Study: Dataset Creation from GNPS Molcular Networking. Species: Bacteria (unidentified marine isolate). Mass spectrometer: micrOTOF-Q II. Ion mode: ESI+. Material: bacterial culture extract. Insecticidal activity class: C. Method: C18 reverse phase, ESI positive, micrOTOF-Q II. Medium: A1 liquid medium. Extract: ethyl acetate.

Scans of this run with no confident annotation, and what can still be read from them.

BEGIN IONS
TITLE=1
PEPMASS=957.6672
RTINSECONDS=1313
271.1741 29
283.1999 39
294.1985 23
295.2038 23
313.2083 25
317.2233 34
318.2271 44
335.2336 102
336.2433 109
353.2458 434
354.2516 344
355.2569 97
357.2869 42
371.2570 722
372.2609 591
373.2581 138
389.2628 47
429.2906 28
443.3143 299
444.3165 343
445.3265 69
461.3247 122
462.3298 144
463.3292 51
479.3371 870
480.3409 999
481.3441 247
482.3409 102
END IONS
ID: Ion C56H93O12+, likely [2M+H]+ of C28H46O6; structure open. Class: Steroids and steroid derivatives. This ion alone may not settle the call. Confidence 0.88.

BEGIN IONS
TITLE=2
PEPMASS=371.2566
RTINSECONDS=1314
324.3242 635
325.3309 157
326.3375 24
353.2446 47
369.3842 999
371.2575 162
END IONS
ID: Tentative composition C24H35O3+. Possibly formed in the source. Some main peaks are unassigned, so the spectrum may be mixed.

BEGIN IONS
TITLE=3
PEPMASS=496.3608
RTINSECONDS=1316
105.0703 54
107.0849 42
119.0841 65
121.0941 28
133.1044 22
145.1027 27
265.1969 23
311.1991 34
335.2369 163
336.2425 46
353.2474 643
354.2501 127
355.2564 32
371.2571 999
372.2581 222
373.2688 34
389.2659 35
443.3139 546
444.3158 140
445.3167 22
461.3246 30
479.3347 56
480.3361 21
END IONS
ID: Ion C28H50NO6+, likely [M+NH4]+ of C28H46O6; structure open. Some main peaks are unassigned, so the spectrum may be mixed.

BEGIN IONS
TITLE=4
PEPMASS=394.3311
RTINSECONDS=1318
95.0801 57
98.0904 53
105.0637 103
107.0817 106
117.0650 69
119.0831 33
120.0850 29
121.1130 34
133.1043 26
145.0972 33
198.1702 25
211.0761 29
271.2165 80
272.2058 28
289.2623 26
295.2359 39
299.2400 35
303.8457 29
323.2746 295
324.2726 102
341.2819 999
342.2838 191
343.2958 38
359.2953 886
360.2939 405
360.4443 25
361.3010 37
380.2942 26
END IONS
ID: Precursor loses H2O + NH3 to 359.2953. Fragment formulas: 359.2953 C24H39O2+, 341.2819 C24H37O+, 323.2746 C24H35+. Tentatively Lithocholic acid, CC(CCC(=O)O)C1CCC2C3CCC4CC(O)CCC4(C)C3CCC12C (C24H40O3, [M+NH4]+). Confidence 0.57.
Ranked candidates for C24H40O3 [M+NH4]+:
  Lithocholic acid, CC(CCC(=O)O)C1CCC2C3CCC4CC(O)CCC4(C)C3CCC12C 57%
  CC(CCC(=O)O)C1CC(O)C2C3CCC4CCCCC4(C)C3CCC12C 3%
  something else 40%

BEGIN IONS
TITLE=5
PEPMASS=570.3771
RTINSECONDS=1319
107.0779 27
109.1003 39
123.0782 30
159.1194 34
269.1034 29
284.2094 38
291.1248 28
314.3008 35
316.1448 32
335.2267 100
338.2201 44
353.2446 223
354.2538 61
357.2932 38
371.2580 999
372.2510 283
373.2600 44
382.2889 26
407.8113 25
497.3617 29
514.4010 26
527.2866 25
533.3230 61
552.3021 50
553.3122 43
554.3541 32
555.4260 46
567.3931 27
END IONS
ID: Formula candidates: C27H57NO9P+ (score 0.25, explains 77%). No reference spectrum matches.

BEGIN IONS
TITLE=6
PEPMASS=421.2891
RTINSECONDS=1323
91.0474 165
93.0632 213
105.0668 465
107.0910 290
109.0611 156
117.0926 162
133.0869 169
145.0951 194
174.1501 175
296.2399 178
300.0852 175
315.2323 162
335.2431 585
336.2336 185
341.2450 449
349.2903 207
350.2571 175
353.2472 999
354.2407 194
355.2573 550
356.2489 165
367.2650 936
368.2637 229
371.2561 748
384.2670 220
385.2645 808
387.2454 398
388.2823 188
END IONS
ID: Precursor loses 2 H2O to 385.2645. Fragments with one fitting formula: 145.0951 C6H13N2O2+. Formula: undetermined. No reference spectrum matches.

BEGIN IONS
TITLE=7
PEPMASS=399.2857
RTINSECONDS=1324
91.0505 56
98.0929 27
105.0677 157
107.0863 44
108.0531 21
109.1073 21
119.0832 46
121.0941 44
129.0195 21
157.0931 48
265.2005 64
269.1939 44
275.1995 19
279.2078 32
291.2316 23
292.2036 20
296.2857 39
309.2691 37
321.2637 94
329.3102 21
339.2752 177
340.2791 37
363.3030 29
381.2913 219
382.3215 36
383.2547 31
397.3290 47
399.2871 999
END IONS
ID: Fragments with one fitting formula: 107.0863 C8H11+. Formula: undetermined. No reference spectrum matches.

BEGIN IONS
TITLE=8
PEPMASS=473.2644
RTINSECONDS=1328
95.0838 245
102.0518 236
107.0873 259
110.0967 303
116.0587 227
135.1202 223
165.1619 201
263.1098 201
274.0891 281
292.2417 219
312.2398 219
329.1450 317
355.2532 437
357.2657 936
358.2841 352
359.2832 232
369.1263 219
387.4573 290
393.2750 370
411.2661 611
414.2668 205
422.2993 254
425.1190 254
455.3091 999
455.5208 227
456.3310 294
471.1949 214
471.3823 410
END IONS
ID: Tentative composition C22H43NaO7P+. This ion alone may not settle the call.

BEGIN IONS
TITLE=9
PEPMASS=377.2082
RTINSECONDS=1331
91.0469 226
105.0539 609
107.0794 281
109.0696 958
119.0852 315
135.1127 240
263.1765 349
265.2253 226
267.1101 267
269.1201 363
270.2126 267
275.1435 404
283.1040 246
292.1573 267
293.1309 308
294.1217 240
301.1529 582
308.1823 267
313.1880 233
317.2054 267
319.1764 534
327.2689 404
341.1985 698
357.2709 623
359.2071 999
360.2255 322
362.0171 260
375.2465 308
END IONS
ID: Precursor loses CH2O2 + H2O to 313.1880. Fragments with one fitting formula: 107.0794 C3H11N2O2+. Formula: undetermined. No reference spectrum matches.

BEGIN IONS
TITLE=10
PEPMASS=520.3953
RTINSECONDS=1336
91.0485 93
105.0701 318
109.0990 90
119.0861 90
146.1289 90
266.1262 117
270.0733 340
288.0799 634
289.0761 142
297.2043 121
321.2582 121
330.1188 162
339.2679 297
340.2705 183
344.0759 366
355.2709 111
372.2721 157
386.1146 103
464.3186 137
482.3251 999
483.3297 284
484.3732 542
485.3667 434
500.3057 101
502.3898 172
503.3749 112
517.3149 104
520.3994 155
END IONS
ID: Precursor loses 2 H2O to 484.3732. Fragments with one fitting formula: 146.1289 C6H16N3O+. Formula: undetermined. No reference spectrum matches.

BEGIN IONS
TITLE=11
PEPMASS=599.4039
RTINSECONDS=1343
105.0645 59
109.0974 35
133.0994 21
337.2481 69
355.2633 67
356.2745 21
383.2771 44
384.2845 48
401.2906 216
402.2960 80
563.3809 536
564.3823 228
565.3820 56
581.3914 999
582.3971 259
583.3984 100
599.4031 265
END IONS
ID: Precursor loses H2O to 581.3914, 2 H2O to 563.3809. Formula candidates: C33H56N2NaO6+ (score 0.13, explains 94%). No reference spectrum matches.

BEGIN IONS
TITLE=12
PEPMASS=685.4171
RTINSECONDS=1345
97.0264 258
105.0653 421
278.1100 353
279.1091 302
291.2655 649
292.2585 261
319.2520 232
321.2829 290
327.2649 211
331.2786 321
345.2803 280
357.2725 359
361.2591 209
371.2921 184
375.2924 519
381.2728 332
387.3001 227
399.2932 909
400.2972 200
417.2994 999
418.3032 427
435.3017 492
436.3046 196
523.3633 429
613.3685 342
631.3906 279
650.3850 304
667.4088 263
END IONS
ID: Precursor loses C6H10O5 to 523.3633. Formula candidates: C37H57N4O8+ (score 0.12, explains 96%). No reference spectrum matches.

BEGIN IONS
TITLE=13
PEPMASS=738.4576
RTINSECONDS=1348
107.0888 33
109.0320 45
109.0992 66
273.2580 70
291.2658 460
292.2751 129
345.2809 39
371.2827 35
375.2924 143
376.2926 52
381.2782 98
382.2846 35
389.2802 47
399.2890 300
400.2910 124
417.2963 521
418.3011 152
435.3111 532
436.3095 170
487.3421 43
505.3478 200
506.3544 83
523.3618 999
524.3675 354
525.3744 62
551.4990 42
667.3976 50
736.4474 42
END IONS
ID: Formula candidates: C36H69NO12P+ (score 0.25, explains 100%); C43H64NO9+ (score 0.10, explains 100%). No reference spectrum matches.

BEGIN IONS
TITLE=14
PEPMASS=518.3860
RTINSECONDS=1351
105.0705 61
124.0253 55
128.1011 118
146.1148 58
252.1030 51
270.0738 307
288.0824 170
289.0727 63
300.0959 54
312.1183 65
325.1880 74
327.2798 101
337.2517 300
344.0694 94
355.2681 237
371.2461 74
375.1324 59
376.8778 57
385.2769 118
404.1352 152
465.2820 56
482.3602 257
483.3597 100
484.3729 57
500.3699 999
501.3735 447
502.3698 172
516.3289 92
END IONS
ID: Precursor loses H2O to 500.3699, 2 H2O to 482.3602. Tentative composition C31H52NO5+. Confidence 0.90.

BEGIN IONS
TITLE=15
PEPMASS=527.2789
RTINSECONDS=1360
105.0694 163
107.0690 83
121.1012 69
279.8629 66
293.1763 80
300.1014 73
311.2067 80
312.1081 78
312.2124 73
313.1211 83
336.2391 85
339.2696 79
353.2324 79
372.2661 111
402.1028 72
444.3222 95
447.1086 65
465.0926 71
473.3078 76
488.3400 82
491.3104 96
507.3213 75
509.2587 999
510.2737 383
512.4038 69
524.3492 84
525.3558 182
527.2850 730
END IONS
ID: Fragments with one fitting formula: 121.1012 C9H13+, 107.0690 C4H11O3+. Formula: undetermined. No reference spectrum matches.

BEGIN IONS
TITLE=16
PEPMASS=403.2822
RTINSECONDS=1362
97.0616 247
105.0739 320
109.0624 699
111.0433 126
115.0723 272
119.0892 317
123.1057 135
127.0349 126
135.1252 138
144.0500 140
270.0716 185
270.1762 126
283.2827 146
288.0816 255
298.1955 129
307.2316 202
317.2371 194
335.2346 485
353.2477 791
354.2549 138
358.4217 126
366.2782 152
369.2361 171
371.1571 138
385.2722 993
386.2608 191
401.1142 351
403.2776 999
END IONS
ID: Precursor loses H2O to 385.2722. Formula: undetermined. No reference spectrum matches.

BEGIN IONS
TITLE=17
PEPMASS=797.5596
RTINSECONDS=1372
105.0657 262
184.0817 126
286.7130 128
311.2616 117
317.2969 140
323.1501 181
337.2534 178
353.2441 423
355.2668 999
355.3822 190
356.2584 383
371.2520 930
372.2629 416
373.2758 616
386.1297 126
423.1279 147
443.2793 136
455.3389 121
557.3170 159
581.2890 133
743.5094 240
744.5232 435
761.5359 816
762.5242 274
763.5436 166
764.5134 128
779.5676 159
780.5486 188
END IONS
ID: Precursor loses H2O + NH3 to 762.5242, 2 H2O to 761.5359. Formula: undetermined. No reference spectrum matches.

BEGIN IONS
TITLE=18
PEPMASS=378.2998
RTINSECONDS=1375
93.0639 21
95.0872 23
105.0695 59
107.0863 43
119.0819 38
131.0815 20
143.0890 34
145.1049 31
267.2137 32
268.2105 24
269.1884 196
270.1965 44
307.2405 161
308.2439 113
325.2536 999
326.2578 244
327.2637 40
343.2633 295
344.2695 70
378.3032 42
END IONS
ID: Precursor loses H2O + NH3 to 343.2633. Formula candidates: C23H40NO3+ (score 0.64, explains 58%). The first would be C23H39NO3 as [M+H]+. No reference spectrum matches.

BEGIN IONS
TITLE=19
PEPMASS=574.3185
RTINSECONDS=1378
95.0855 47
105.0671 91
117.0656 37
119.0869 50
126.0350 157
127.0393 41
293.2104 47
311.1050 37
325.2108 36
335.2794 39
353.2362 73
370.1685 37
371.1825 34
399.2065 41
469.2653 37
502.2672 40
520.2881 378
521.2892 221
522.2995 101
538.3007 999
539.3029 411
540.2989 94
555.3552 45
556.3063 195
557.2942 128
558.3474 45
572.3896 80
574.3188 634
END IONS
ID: Precursor loses H2O to 556.3063, 3 H2O to 520.2881. Formula: undetermined. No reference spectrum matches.
